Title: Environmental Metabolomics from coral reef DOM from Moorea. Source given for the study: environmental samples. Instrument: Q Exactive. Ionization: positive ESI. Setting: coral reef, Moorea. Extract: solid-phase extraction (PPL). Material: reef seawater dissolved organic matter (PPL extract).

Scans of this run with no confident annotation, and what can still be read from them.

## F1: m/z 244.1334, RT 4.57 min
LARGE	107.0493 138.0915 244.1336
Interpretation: Tentatively 2-[[(2-hydroxyphenyl)methyl-methylamino]methyl]phenol, CN(Cc1ccccc1O)Cc1ccccc1O or a related isomer (C15H17NO2, [M+H]+).
Assigned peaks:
244.1336 = C15H18NO2+ precursor
138.0915 = C8H12NO+
107.0493 = C7H7O+
Structure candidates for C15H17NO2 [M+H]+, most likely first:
2-[[(2-hydroxyphenyl)methyl-methylamino]methyl]phenol, CN(Cc1ccccc1O)Cc1ccccc1O (0.33)
none of these (0.67)

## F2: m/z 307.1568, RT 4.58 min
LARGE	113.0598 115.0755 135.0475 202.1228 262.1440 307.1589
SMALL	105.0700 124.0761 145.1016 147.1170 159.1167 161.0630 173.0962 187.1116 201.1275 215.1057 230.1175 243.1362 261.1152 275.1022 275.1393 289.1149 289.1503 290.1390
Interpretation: Small ions: 145.1016 C11H13+, 115.0755 C6H11O2+, 113.0598 C6H9O2+. Candidate ion formulas, none certain: C14H27O5S+ 0.31. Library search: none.

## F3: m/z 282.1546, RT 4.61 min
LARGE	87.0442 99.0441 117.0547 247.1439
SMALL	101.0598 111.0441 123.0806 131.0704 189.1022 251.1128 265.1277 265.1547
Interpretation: C11H24NO7+; most likely C11H20O7 as [M+NH4]+. No structure assigned.
Assigned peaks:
265.1277 = C11H21O7+ (loss of NH3)
251.1128 = C10H19O7+ (loss of CH5N)
131.0704 = C6H11O3+
123.0806 = C8H11O+
117.0547 = C5H9O3+
111.0441 = C6H7O2+
101.0598 = C5H9O2+
99.0441 = C5H7O2+
87.0442 = C4H7O2+

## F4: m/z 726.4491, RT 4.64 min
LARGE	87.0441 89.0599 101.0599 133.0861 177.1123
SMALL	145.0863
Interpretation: C31H68NO17+; most likely C31H64O17 as [M+NH4]+. No structure assigned. Likely class: Glycerolipids.
Assigned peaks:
177.1123 = C8H17O4+
145.0863 = C7H13O3+
133.0861 = C6H13O3+
101.0599 = C5H9O2+
89.0599 = C4H9O2+
87.0441 = C4H7O2+
Structure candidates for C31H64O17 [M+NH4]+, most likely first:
OCCOCCOCCOCCOCCOCCOCCOCC(O)COCCOCCOCCOCCOCCOCCOCCO (in silico) (0.07)
OCCOCCOCCOCCOCCOCCOCCOCCOCC(O)COCCOCCOCCOCCOCCOCCO (in silico) (0.03)
none of these (0.90)

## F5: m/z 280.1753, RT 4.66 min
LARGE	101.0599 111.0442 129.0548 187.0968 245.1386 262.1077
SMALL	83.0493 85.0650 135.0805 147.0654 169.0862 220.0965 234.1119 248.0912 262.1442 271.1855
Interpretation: C12H26NO6+; most likely C12H22O6 as [M+NH4]+. No structure assigned. This scan alone may not settle the call.
Assigned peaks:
245.1386 = C12H21O5+ (loss of H2O + NH3)
187.0968 = C9H15O4+ (loss of C3H11NO2)
169.0862 = C9H13O3+
147.0654 = C6H11O4+
135.0805 = C9H11O+
129.0548 = C6H9O3+
111.0442 = C6H7O2+
101.0599 = C5H9O2+
85.0650 = C5H9O+
83.0493 = C5H7O+
Structure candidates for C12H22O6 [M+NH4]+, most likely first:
bis(2-hydroxypropyl) hexanedioate, CC(O)COC(=O)CCCCC(=O)OCC(C)O (0.32)
bis(1-hydroxypropan-2-yl) hexanedioate, CC(CO)OC(=O)CCCCC(=O)OC(C)CO (0.05)
bis(3-hydroxypropyl) hexanedioate, O=C(CCCCC(=O)OCCCO)OCCCO (0.04)
none of these (0.59)

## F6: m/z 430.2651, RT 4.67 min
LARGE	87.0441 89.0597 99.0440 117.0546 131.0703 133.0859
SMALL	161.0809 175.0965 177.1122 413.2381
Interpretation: Tentatively COC(=O)CCOCCOCCOCCOCCOCCOCCOCCO or a related isomer (C18H36O10, [M+NH4]+).
Assigned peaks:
413.2381 = C18H37O10+ (loss of NH3)
177.1122 = C8H17O4+
175.0965 = C8H15O4+
161.0809 = C7H13O4+
133.0859 = C6H13O3+
131.0703 = C6H11O3+
117.0546 = C5H9O3+
99.0440 = C5H7O2+
89.0597 = C4H9O2+
87.0441 = C4H7O2+
Structure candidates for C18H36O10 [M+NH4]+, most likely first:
COC(=O)CCOCCOCCOCCOCCOCCOCCOCCO (0.27)
none of these (0.73)

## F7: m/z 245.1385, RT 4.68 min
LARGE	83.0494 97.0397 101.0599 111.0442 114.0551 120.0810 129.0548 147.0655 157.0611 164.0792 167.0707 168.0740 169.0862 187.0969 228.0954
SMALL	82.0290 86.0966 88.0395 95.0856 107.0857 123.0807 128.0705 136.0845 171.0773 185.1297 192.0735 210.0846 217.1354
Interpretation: Small ions: 169.0862 C9H13O3+, 147.0655 C6H11O4+, 129.0548 C6H9O3+, 123.0807 C8H11O+, 120.0810 C8H10N+, 111.0442 C6H7O2+, 107.0857 C8H11+, 101.0599 C5H9O2+, 97.0397 C4H5N2O+, 95.0856 C7H11+, 86.0966 C5H12N+, 83.0494 C5H7O+, 82.0290 C4H4NO+. Formula: undetermined. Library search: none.

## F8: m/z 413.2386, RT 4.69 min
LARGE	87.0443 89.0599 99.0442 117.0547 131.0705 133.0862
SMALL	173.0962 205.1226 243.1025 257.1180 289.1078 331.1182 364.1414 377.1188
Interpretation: Tentatively COC(=O)CCOCCOCCOCCOCCOCCOCCOCCO or a related isomer (C18H36O10, [M+H]+).
Assigned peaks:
205.1226 = C13H17O2+
173.0962 = C12H13O+
133.0862 = C6H13O3+
131.0705 = C6H11O3+
117.0547 = C5H9O3+
99.0442 = C5H7O2+
89.0599 = C4H9O2+
87.0443 = C4H7O2+
Structure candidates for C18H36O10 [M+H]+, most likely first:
COC(=O)CCOCCOCCOCCOCCOCCOCCOCCO (0.40)
none of these (0.60)

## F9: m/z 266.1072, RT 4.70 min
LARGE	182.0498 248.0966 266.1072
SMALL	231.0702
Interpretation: Likely CSc1nc(NCC=C(C)CO)c2[nH]cnc2n1 (C11H15N5OS, [M+H]+). Likely class: Imidazopyrimidines.
Assigned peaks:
266.1072 = C11H16N5OS+ precursor
248.0966 = C11H14N5S+ (loss of H2O)
231.0702 = C11H11N4S+ (loss of H2O + NH3)
182.0498 = C6H8N5S+ (piece *Nc1nc(SC)nc2nc[nH]c12)
Structure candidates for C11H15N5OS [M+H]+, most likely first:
CSc1nc(NCC=C(C)CO)c2[nH]cnc2n1 (0.80)
none of these (0.20)

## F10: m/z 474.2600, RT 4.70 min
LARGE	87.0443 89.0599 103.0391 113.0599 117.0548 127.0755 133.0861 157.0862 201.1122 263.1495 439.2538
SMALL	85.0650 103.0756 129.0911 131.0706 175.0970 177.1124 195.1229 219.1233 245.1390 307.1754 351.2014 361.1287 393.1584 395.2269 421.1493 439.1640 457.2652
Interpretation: Candidate ion formulas, none certain: C21H42NNaO7P+ 0.54; C25H36N3O6+ 0.28. If right, neutral C21H42NO7P, [M+Na]+. Under C21H42NNaO7P+: peaks explained: 201.1122 C10H17O4+, 177.1124 C8H17O4+, 175.0970 C8H15O4+, 157.0862 C8H13O3+, 133.0861 C6H13O3+, 131.0706 C6H11O3+, 129.0911 C7H13O2+, 127.0755 C7H11O2+, 117.0548 C5H9O3+, 113.0599 C6H9O2+, 103.0756 C5H11O2+, 103.0391 C4H7O3+, 89.0599 C4H9O2+, 87.0443 C4H7O2+, 85.0650 C5H9O+. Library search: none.

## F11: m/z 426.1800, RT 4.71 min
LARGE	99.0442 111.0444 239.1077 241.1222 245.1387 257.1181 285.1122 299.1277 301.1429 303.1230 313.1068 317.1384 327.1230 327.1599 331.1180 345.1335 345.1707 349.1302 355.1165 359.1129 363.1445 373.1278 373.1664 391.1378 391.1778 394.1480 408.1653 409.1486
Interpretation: Small ions: 111.0444 C6H7O2+, 99.0442 C5H7O2+. Formula: undetermined. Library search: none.

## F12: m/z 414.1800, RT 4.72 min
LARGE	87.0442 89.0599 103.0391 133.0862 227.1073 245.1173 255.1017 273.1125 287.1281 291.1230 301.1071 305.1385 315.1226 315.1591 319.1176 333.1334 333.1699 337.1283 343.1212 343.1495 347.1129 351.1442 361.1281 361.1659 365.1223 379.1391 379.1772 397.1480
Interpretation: Reads as metal adduct ion. This scan alone may not settle the call.

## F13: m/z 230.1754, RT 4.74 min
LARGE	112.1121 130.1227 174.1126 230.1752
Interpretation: Likely Icaridin, CCC(C)OC(=O)N1CCCCC1CCO (C12H23NO3, [M+H]+). Likely class: Piperidines.
Assigned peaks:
230.1752 = C12H24NO3+ precursor
174.1126 = C8H16NO3+ (piece *OC(=O)N1CCCCC1CCO)
130.1227 = C7H16NO+ (piece *N1CCCCC1CCO)
112.1121 = C7H14N+
Structure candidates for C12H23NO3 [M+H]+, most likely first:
Icaridin, CCC(C)OC(=O)N1CCCCC1CCO (0.81)
none of these (0.19)

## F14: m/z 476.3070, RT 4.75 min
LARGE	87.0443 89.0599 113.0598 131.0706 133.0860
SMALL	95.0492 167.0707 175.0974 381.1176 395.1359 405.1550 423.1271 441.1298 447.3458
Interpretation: Tentatively decaethylene glycol, OCCOCCOCCOCCOCCOCCOCCOCCOCCOCCO (C20H42O11, [M+NH4]+). Likely class: Organooxygen compounds.
Assigned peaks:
175.0974 = C8H15O4+
167.0707 = C9H11O3+
133.0860 = C6H13O3+
131.0706 = C6H11O3+
113.0598 = C6H9O2+
95.0492 = C6H7O+
89.0599 = C4H9O2+
87.0443 = C4H7O2+
Structure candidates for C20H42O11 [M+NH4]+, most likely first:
decaethylene glycol, OCCOCCOCCOCCOCCOCCOCCOCCOCCOCCO (0.69)
COC(COCCOCCOCCOCCOCCOCCOCCOCCO)OC (0.03)
none of these (0.28)

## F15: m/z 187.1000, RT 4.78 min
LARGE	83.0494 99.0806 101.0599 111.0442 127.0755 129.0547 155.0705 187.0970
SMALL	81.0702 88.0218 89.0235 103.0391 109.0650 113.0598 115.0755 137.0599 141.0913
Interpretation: Small ions: 81.0702 C6H9+. Formula: undetermined. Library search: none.

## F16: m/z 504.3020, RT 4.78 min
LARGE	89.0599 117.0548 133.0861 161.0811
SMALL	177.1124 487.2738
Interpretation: Likely COC(=O)COCCOCCOCCOCCOCCOCCOCCOCCOCCO (C21H42O12, [M+NH4]+). Likely class: Carboxylic acids and derivatives.
Assigned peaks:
177.1124 = C8H17O4+ (piece *CCOCCOCCOCCO)
161.0811 = C7H13O4+
133.0861 = C6H13O3+ (piece *CCOCCOCCO)
117.0548 = C5H9O3+
89.0599 = C4H9O2+ (piece *CCOCCO)
Structure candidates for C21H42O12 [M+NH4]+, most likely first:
COC(=O)COCCOCCOCCOCCOCCOCCOCCOCCOCCO (0.78)
none of these (0.22)

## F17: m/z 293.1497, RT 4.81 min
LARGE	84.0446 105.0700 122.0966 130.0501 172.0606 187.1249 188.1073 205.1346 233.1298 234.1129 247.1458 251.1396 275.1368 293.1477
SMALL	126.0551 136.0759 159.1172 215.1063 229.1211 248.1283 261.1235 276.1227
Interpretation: Likely 2-acetamido-5-oxo-5-(2-phenylethylamino)pentanoic acid, CC(=O)NC(CCC(=O)NCCc1ccccc1)C(=O)O (C15H20N2O4, [M+H]+). Likely class: Carboxylic acids and derivatives.
Assigned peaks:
293.1477 = C15H21N2O4+ precursor
276.1227 = C15H18NO4+ (loss of NH3)
261.1235 = C14H17N2O3+ (loss of CH4O)
251.1396 = C13H19N2O3+ (loss of C2H2O)
248.1283 = C14H18NO3+ (loss of CH3NO)
234.1129 = C13H16NO3+ (piece *C(CCC(=O)NCCc1ccccc1)C(=O)O)
233.1298 = C13H17N2O2+ (loss of C2H4O2)
215.1063 = C14H15O2+ (loss of CH6N2O2)
205.1346 = C12H17N2O+ (loss of C3H4O3)
188.1073 = C12H14NO+
172.0606 = C7H10NO4+ (piece *C(=O)CCC(NC(C)=O)C(=O)O)
159.1172 = C12H15+
136.0759 = C8H10NO+
130.0501 = C5H8NO3+ (piece *CC(NC(C)=O)C(=O)O)
126.0551 = C6H8NO2+
122.0966 = C8H12N+ (piece *NCCc1ccccc1)
105.0700 = C8H9+ (piece *CCc1ccccc1)
84.0446 = C4H6NO+
Structure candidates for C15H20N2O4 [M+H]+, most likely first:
2-acetamido-5-oxo-5-(2-phenylethylamino)pentanoic acid, CC(=O)NC(CCC(=O)NCCc1ccccc1)C(=O)O (0.70)
none of these (0.30)

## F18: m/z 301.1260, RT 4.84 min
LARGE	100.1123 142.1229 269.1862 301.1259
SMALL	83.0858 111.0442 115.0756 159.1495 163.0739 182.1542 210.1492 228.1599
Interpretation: Ion formula probably C12H22NaO7+. This ion alone may not settle the call.

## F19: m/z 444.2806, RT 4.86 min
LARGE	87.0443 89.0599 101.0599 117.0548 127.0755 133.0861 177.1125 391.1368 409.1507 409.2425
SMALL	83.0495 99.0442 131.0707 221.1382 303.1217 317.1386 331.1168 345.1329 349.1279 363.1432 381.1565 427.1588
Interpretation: C19H42NO10+; most likely C19H38O10 as [M+NH4]+. No structure assigned.
Assigned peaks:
409.2425 = C19H37O9+ (loss of H2O + NH3)
221.1382 = C10H21O5+
177.1125 = C8H17O4+
133.0861 = C6H13O3+
131.0707 = C6H11O3+
127.0755 = C7H11O2+
117.0548 = C5H9O3+
101.0599 = C5H9O2+
99.0442 = C5H7O2+
89.0599 = C4H9O2+
87.0443 = C4H7O2+
83.0495 = C5H7O+
